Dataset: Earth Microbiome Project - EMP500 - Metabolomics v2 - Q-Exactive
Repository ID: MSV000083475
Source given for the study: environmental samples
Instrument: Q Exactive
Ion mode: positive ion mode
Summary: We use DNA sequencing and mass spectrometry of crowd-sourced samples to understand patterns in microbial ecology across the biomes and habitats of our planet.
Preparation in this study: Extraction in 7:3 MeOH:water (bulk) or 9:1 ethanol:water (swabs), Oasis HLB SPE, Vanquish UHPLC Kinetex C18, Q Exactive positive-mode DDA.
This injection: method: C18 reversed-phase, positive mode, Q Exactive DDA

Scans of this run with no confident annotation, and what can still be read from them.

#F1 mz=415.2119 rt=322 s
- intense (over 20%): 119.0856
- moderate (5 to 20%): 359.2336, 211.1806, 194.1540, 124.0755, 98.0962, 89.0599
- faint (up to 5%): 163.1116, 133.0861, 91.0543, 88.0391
Ion formula probably C24H31O6+. Estimated probability 0.75.
Annotated peaks: 119.0856 C9H11+
Ranked candidates: 38% Schizandrin, COc1cc2c(c(OC)c1OC)-c1c(cc(OC)c(OC)c1OC)CC(C)(O)C(C)C2 as [M+H-H2O]+ | 5% CCc1ccc(C2OC3COC(c4ccc(CC)cc4)OC3C(C(O)CO)O2)cc1 as [M+H]+ | 4% Dimethyldibenzylidene sorbitol, Cc1ccc(C2OC3COC(c4ccc(C)c(C)c4)OC3C(C(O)CO)O2)cc1C as [M+H]+ | 53% something else

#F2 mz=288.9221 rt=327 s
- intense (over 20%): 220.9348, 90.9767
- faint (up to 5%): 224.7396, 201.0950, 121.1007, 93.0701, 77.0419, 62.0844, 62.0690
Reads as inorganic or metal-containing ion. This scan alone may not settle the call. Estimated probability 0.78.

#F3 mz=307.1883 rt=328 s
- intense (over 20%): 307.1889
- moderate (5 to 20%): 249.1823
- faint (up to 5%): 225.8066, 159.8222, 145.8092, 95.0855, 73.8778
Ion formula probably C16H28NaO4+. Estimated probability 0.74.
Annotated peaks: 307.1889 C16H28NaO4+ precursor | 249.1823 C14H26NaO2+ (loss of C2H2O2) | 95.0855 C7H11+

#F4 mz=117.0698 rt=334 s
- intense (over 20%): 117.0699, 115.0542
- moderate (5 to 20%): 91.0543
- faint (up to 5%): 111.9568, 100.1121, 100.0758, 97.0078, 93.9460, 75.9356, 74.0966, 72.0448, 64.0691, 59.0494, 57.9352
Composition C9H9+; not identified further.

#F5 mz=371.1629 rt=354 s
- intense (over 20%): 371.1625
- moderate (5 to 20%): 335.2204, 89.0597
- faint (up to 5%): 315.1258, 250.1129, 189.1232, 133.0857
Ion formula probably C23H24NaO3+. Another ion of the same compound would help confirm this.

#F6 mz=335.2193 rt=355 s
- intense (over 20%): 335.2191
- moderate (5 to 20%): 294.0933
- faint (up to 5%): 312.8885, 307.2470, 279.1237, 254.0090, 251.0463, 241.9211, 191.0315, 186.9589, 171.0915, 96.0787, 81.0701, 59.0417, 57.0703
Ion formula probably C18H32NaO4+. This scan alone may not settle the call.

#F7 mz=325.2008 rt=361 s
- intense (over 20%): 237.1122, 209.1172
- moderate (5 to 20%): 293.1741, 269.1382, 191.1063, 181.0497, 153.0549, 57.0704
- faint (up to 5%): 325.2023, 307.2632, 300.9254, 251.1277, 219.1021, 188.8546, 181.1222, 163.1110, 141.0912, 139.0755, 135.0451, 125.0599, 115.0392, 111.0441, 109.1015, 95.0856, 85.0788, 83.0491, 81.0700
Likely formula C18H28O5 ([M+H]+, ion C18H29O5+). Estimated probability 0.83.
Annotated peaks: 325.2023 C18H29O5+ precursor | 293.1741 C17H25O4+ (loss of CH4O) | 269.1382 C14H21O5+ (loss of C4H8) | 237.1122 C13H17O4+ (loss of C5H12O) | 209.1172 C12H17O3+ | 191.1063 C12H15O2+ | 181.0497 C9H9O4+ | 153.0549 C8H9O3+ | 115.0392 C5H7O3+ | 111.0441 C6H7O2+ | 57.0704 C4H9+

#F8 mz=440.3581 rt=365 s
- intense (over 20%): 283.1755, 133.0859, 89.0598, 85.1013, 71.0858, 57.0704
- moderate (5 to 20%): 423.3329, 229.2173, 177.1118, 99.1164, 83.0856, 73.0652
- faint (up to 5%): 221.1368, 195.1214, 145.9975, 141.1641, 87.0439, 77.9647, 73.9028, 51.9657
Tentatively CCCCCCCCCCOCCOCCOCCOCCOCCOCCO or a related isomer (C22H46O7, [M+NH4]+). Class: Organooxygen compounds. Estimated probability 0.64.
Annotated peaks: 423.3329 C22H47O7+ (loss of NH3) | 283.1755 C12H27O7+ | 229.2173 C14H29O2+ | 177.1118 C8H17O4+ | 141.1641 C10H21+ | 133.0859 C6H13O3+ | 99.1164 C7H15+ | 89.0598 C4H9O2+ | 85.1013 C6H13+ | 83.0856 C6H11+ | 73.0652 C4H9O+ | 71.0858 C5H11+ | 57.0704 C4H9+
Ranked candidates for C22H46O7 [M+NH4]+: 64% CCCCCCCCCCOCCOCCOCCOCCOCCOCCO | 6% CC(C)CCCCCCCOCCOCCOCCOCCOCCOCCO | 30% something else

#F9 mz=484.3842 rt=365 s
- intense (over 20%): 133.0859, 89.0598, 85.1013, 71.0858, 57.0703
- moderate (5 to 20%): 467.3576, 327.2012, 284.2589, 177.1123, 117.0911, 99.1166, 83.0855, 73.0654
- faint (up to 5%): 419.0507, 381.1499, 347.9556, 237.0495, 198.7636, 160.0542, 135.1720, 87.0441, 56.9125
Tentatively CCCCCCCCCCOCCOCCOCCOCCOCCOCCOCCO or a related isomer (C24H50O8, [M+NH4]+). Class: Organooxygen compounds. Estimated probability 0.66.
Annotated peaks: 467.3576 C24H51O8+ (loss of NH3) | 327.2012 C14H31O8+ | 177.1123 C8H17O4+ | 133.0859 C6H13O3+ | 117.0911 C6H13O2+ | 99.1166 C7H15+ | 89.0598 C4H9O2+ | 87.0441 C4H7O2+ | 85.1013 C6H13+ | 83.0855 C6H11+ | 73.0654 C4H9O+ | 71.0858 C5H11+ | 57.0703 C4H9+
Ranked candidates for C24H50O8 [M+NH4]+: 66% CCCCCCCCCCOCCOCCOCCOCCOCCOCCOCCO | 34% something else

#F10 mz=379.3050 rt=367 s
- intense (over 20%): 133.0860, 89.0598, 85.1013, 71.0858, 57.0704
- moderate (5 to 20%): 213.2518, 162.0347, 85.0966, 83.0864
Tentatively 2-[2-[2-[2-(2-decoxyethoxy)ethoxy]ethoxy]ethoxy]ethanol, CCCCCCCCCCOCCOCCOCCOCCOCCO or a related isomer (C20H42O6, [M+H]+). Estimated probability 0.59.
Annotated peaks: 133.0860 C6H13O3+ | 89.0598 C4H9O2+ | 85.1013 C6H13+ | 83.0864 C6H11+ | 71.0858 C5H11+ | 57.0704 C4H9+
Ranked candidates for C20H42O6 [M+H]+: 59% 2-[2-[2-[2-(2-decoxyethoxy)ethoxy]ethoxy]ethoxy]ethanol, CCCCCCCCCCOCCOCCOCCOCCOCCO | 3% CCCCCCC(C)CCOCCOCCOCCOCCOCCO | 38% something else

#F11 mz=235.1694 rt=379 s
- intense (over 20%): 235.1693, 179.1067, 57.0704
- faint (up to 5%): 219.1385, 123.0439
[M+H]+ of C15H22O2, probably 3,5-Ditert-butyl-4-hydroxybenzaldehyde, CC(C)(C)c1cc(C=O)cc(C(C)(C)C)c1O. Estimated probability 0.88.
Annotated peaks: 235.1693 C15H23O2+ precursor | 179.1067 C11H15O2+ (loss of C4H8) | 123.0439 C7H7O2+ | 57.0704 C4H9+
Ranked candidates for C15H22O2 [M+H]+: 88% 3,5-Ditert-butyl-4-hydroxybenzaldehyde, CC(C)(C)c1cc(C=O)cc(C(C)(C)C)c1O | 6% 3,5-Di-tert-butylsalicylaldehyde, CC(C)(C)c1cc(C=O)c(O)c(C(C)(C)C)c1 | 6% something else

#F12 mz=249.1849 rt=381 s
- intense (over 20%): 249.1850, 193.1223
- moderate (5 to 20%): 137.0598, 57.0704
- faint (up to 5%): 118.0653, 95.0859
[M+H]+ of C16H24O2, probably 3',5'-Bis(tert-butyl)-4'-hydroxyacetophenone, CC(=O)c1cc(C(C)(C)C)c(O)c(C(C)(C)C)c1. Estimated probability 0.76.
Annotated peaks: 249.1850 C16H25O2+ precursor | 193.1223 C12H17O2+ (loss of C4H8) | 137.0598 C8H9O2+ | 57.0704 C4H9+
Ranked candidates for C16H24O2 [M+H]+: 76% 3',5'-Bis(tert-butyl)-4'-hydroxyacetophenone, CC(=O)c1cc(C(C)(C)C)c(O)c(C(C)(C)C)c1 | 3% 1-(3,5-ditert-butyl-2-hydroxyphenyl)ethanone, CC(=O)c1cc(C(C)(C)C)cc(C(C)(C)C)c1O | 3% 7-tert-butyl-2,2,8-trimethyl-3,4-dihydrochromen-6-ol, Cc1c2c(cc(O)c1C(C)(C)C)CCC(C)(C)O2 | 18% something else

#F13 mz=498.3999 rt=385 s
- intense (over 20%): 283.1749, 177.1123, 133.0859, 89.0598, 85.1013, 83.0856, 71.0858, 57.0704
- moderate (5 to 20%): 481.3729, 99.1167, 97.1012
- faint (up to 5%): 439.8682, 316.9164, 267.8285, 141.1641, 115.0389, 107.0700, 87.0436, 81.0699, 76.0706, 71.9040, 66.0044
Tentatively CCCCCCCCCCCOCCOCCOCCOCCOCCOCCOCCO or a related isomer (C25H52O8, [M+NH4]+). Class: Organooxygen compounds. Estimated probability 0.52.
Annotated peaks: 481.3729 C25H53O8+ (loss of NH3) | 283.1749 C12H27O7+ | 177.1123 C8H17O4+ | 141.1641 C10H21+ | 133.0859 C6H13O3+ | 99.1167 C7H15+ | 97.1012 C7H13+ | 89.0598 C4H9O2+ | 87.0436 C4H7O2+ | 85.1013 C6H13+ | 83.0856 C6H11+ | 71.0858 C5H11+ | 57.0704 C4H9+
Ranked candidates for C25H52O8 [M+NH4]+: 30% CCCCCCCCCCOCC(C)OCCOCCOCCOCCOCCOCCO | 12% CCCCCCCCCCCOCCOCCOCCOCCOCCOCCOCCO | 58% something else

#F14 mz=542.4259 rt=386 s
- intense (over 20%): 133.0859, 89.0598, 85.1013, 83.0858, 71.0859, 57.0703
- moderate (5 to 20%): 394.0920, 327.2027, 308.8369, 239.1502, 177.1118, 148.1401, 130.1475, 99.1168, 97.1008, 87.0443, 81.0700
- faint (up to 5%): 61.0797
Tentatively CCCCCCCCCCCOCCOCCOCCOCCOCCOCCOCCOCCO or a related isomer (C27H56O9, [M+NH4]+). Class: Organooxygen compounds. Estimated probability 0.59.
Annotated peaks: 327.2027 C14H31O8+ | 239.1502 C10H23O6+ | 177.1118 C8H17O4+ | 133.0859 C6H13O3+ | 99.1168 C7H15+ | 97.1008 C7H13+ | 89.0598 C4H9O2+ | 87.0443 C4H7O2+ | 85.1013 C6H13+ | 83.0858 C6H11+ | 81.0700 C6H9+ | 71.0859 C5H11+ | 57.0703 C4H9+
Ranked candidates for C27H56O9 [M+NH4]+: 59% CCCCCCCCCCCOCCOCCOCCOCCOCCOCCOCCOCCO | 41% something else

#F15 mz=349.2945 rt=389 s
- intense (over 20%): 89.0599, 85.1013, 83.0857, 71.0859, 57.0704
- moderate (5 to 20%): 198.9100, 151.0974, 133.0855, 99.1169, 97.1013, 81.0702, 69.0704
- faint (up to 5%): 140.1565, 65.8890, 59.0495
Tentatively 2-[2-[2-(2-undecoxyethoxy)ethoxy]ethoxy]ethanol, CCCCCCCCCCCOCCOCCOCCOCCO or a related isomer (C19H40O5, [M+H]+). Class: Organooxygen compounds. Estimated probability 0.68.
Annotated peaks: 151.0974 C6H15O4+ | 99.1169 C7H15+ | 97.1013 C7H13+ | 85.1013 C6H13+ | 83.0857 C6H11+ | 81.0702 C6H9+ | 71.0859 C5H11+ | 69.0704 C5H9+ | 57.0704 C4H9+
Ranked candidates for C19H40O5 [M+H]+: 68% 2-[2-[2-(2-undecoxyethoxy)ethoxy]ethoxy]ethanol, CCCCCCCCCCCOCCOCCOCCOCCO | 32% something else

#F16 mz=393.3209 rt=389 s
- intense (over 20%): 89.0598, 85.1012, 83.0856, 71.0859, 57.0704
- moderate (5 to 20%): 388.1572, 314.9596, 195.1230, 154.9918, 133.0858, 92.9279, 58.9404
Tentatively 2-[2-[2-[2-(2-undecoxyethoxy)ethoxy]ethoxy]ethoxy]ethanol, CCCCCCCCCCCOCCOCCOCCOCCOCCO or a related isomer (C21H44O6, [M+H]+). Estimated probability 0.68.
Annotated peaks: 195.1230 C8H19O5+ | 85.1012 C6H13+ | 83.0856 C6H11+ | 71.0859 C5H11+ | 57.0704 C4H9+
Ranked candidates for C21H44O6 [M+H]+: 68% 2-[2-[2-[2-(2-undecoxyethoxy)ethoxy]ethoxy]ethoxy]ethanol, CCCCCCCCCCCOCCOCCOCCOCCOCCO | 32% something else

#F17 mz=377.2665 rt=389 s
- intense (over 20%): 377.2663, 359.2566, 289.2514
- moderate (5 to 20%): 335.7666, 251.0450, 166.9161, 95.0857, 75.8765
Composition C21H38NaO4+; not identified further. This scan alone may not settle the call. Estimated probability 0.96.
Annotated peaks: 377.2663 C21H38NaO4+ precursor | 359.2566 C21H36NaO3+ (loss of H2O) | 95.0857 C7H11+
Ranked candidates for C21H38O4 [M+Na]+: 37% Rioprostil, CCCCC(C)(O)CC=CC1C(O)CC(=O)C1CCCCCCCO | 3% CCCCCCCCCC=CC(C)(O)C1OC1CCC(C)(C)C(=O)O | 60% something else

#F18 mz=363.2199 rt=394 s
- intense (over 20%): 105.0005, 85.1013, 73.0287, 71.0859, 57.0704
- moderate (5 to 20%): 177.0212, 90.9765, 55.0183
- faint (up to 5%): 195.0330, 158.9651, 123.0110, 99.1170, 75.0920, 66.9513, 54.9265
Ion formula probably C18H35O5S+. Estimated probability 0.80.
Annotated peaks: 177.0212 C6H9O4S+ | 123.0110 C3H7O3S+ | 105.0005 C3H5O2S+ | 85.1013 C6H13+ | 73.0287 C3H5O2+ | 71.0859 C5H11+ | 57.0704 C4H9+ | 55.0183 C3H3O+
Ranked candidates for C18H34O5S [M+H]+: 17% CCCCCCCCCCCCOC(=O)CCS(=O)CCC(=O)O (in silico) | 83% something else

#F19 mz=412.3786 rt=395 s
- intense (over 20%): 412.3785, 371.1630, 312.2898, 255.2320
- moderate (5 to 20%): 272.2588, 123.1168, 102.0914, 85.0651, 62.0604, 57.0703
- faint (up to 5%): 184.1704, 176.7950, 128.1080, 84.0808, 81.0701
Likely formula C25H49NO3 ([M+H]+, ion C25H50NO3+). Class: Fatty Acyls. Estimated probability 0.87.
Annotated peaks: 412.3785 C25H50NO3+ precursor | 312.2898 C19H38NO2+ | 272.2588 C16H34NO2+ | 255.2320 C16H31O2+ | 123.1168 C9H15+ | 102.0914 C5H12NO+ | 85.0651 C5H9O+ | 84.0808 C5H10N+ | 62.0604 C2H8NO+ | 57.0703 C4H9+
Ranked candidates for C25H49NO3 [M+H]+: 18% CCCCCCCCCCCCCC(=O)OCCN1C(C)(C)CC(O)CC1(C)C (in silico) | 82% something else
